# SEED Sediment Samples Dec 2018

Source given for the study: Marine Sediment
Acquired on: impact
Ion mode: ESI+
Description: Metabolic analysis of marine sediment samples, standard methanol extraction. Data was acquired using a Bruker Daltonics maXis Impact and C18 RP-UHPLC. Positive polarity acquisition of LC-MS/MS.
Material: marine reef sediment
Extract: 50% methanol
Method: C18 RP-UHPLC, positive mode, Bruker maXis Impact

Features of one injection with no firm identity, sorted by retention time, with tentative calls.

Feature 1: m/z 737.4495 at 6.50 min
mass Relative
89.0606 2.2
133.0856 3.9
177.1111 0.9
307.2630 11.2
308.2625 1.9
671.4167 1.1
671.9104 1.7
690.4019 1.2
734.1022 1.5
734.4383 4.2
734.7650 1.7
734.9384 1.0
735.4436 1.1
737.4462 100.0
Low-mass fragments fit 133.0856 C6H13O3+.

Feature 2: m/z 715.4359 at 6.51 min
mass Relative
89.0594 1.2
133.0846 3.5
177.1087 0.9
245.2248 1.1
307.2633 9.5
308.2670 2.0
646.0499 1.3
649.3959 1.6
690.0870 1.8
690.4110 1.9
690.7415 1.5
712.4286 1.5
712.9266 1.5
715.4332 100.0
Low-mass fragments fit 89.0594 C4H9O2+.

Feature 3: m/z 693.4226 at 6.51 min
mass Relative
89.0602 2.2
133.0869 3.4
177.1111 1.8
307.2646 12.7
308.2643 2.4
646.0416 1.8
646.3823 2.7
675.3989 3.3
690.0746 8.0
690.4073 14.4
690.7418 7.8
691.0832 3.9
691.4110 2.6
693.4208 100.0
Low-mass fragments fit 89.0602 C4H9O2+.

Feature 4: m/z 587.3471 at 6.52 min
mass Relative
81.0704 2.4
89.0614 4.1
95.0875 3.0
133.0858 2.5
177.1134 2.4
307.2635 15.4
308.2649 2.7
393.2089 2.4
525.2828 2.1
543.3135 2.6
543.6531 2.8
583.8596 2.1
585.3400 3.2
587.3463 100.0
Low-mass fragments fit 133.0858 C6H13O3+.

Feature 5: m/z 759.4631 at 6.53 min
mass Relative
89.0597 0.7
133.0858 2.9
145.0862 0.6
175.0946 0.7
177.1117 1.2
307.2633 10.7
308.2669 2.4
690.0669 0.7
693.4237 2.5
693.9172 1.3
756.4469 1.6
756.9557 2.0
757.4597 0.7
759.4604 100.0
Low-mass fragments fit 145.0862 C7H13O3+, 133.0858 C6H13O3+, 89.0597 C4H9O2+.

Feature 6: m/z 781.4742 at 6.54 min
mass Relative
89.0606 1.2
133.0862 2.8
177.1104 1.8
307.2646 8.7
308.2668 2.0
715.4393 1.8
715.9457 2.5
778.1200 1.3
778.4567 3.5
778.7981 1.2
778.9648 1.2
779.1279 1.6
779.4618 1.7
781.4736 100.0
Ion formula probably C42H69O13+. This scan alone may not settle the call.

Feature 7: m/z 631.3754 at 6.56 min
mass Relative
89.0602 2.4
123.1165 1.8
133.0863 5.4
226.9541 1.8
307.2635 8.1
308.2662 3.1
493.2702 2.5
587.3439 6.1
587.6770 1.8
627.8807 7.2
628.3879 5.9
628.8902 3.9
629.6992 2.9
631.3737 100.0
Low-mass fragments fit 133.0863 C6H13O3+, 123.1165 C9H15+.

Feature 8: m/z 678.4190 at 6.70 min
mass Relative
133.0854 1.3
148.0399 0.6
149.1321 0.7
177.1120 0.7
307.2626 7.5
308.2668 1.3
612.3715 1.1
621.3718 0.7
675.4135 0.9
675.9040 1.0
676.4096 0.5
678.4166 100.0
Low-mass fragments fit 149.1321 C11H17+, 133.0854 C6H13O3+.

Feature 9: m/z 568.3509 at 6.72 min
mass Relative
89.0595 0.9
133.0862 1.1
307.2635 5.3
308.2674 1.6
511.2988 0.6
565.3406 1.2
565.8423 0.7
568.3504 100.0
Low-mass fragments fit 133.0862 C6H13O3+, 89.0595 C4H9O2+.

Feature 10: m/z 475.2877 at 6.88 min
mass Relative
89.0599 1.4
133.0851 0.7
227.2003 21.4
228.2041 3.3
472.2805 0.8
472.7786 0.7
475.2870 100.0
Candidate ion formulas, none certain: C28H43O4S+ (57% of fragment height). Low-mass fragments fit 89.0599 C4H9O2+.

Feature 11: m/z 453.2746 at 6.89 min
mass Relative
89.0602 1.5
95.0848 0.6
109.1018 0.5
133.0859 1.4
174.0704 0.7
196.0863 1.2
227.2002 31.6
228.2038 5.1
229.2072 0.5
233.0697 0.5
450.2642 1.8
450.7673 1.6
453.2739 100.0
Tentatively Repaglinide, CCOc1cc(CC(=O)NC(CC(C)C)c2ccccc2N2CCCCC2)ccc1C(=O)O (C27H36N2O4, [M+H]+). This scan alone may not settle the call.
Chance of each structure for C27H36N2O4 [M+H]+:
  Repaglinide, CCOc1cc(CC(=O)NC(CC(C)C)c2ccccc2N2CCCCC2)ccc1C(=O)O (0.56)
  other (0.44)
Annotated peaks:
  227.2002 = C14H27O2+
  453.2739 = precursor

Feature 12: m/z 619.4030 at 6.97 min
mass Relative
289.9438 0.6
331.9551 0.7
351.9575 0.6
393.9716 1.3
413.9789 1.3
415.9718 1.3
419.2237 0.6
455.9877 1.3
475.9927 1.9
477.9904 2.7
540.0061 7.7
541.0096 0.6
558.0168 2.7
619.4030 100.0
Ion formula probably C30H60NaO11+.

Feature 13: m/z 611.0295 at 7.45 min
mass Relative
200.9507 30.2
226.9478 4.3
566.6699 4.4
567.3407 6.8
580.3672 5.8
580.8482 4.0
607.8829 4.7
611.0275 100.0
Reads as inorganic or metal-containing ion.

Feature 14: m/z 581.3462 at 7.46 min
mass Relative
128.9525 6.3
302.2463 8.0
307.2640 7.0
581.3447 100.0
Ion formula probably C33H50NaO7+. This scan alone may not settle the call.

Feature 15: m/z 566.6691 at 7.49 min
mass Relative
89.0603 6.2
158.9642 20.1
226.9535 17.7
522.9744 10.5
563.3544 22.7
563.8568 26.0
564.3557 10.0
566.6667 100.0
Reads as inorganic or metal-containing ion. This scan alone may not settle the call.

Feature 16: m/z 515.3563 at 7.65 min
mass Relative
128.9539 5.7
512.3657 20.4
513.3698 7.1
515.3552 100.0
Ion formula probably C26H52NaO8+.

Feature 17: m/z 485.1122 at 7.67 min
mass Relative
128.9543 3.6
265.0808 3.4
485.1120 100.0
Ion formula C23H21F3N2NaO3S+; adduct and structure open. Another ion of the same compound would help confirm this.

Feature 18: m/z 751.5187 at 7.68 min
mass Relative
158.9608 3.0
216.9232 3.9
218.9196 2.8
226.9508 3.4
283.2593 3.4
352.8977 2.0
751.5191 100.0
Ion formula probably C37H76NaO13+. Another ion of the same compound would help confirm this.

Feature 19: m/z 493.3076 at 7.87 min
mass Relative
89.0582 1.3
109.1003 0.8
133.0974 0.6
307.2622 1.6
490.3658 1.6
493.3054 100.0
Ion formula probably C30H41N2O4+. This scan alone may not settle the call.
Annotated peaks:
  109.1003 = C8H13+
  133.0974 = C5H13N2O2+
  307.2622 = C20H35O2+
  493.3054 = precursor

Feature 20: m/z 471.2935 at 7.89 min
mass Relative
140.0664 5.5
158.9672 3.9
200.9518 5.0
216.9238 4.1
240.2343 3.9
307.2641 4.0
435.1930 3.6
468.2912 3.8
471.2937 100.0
Ion formula probably C25H43O8+. This scan alone may not settle the call.

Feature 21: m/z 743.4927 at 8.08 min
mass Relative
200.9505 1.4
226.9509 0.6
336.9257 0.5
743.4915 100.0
[M+Na]+ of C38H72O12; a weak lead is CCCCCC=CCC=CCCCCCCCC(=O)OCCOCCOCCOCCOCCOCCOCCOCCOCCOCCO or something close to it. Another ion of the same compound would help confirm this.
Annotated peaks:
  200.9505 = C2HO11+
  743.4915 = precursor

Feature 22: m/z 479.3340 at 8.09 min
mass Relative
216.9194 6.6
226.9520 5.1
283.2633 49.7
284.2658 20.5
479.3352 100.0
Ion formula probably C26H48NaO6+.
Annotated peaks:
  283.2633 = C18H35O2+
  479.3352 = precursor

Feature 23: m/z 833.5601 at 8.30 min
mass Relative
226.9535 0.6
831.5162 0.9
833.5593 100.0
Ion formula probably C42H82NaO14+. Another ion of the same compound would help confirm this.

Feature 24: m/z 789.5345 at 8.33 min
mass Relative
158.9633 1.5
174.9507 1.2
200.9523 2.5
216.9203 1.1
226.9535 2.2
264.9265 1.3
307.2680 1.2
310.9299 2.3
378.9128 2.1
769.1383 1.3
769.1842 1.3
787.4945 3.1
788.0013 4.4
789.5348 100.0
Ion formula probably C40H78NaO13+. Another ion of the same compound would help confirm this.

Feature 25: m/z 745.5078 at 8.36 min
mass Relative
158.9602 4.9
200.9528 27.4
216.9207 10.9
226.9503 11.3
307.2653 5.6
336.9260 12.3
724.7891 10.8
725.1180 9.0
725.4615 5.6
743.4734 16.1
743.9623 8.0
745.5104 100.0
Ion formula probably C38H74NaO12+. Another ion of the same compound would help confirm this.

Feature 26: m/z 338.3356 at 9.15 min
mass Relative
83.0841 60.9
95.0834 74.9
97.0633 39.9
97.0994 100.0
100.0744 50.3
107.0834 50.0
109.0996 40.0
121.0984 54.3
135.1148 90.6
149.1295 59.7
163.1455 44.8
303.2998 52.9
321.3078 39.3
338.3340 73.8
Losses from the precursor: NH3 to 321.3078.

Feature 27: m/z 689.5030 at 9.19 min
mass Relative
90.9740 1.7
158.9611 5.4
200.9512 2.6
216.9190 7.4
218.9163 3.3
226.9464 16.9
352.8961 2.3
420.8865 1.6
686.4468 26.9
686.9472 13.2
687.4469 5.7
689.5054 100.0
Reads as inorganic or metal-containing ion.

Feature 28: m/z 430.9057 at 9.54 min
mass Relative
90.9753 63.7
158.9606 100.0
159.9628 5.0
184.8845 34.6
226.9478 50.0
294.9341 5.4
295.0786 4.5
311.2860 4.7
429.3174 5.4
Reads as inorganic or metal-containing ion.

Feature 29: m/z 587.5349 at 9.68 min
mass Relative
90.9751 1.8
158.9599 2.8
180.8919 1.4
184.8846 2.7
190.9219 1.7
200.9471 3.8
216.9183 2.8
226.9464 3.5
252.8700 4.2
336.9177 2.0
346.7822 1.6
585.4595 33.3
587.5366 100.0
Reads as inorganic or metal-containing ion.
